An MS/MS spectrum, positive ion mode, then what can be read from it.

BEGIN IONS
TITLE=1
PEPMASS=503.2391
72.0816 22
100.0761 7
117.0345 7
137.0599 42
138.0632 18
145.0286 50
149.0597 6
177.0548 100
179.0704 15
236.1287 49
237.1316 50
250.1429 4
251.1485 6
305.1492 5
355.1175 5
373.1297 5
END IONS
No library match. No formula scored well. Low-mass fragments fit 100.0761 C5H10NO+, 72.0816 C4H10N+. Observed at 86 s.

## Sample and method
Organism or sample type: Solanum tuberosum
Instrument: Orbitrap
This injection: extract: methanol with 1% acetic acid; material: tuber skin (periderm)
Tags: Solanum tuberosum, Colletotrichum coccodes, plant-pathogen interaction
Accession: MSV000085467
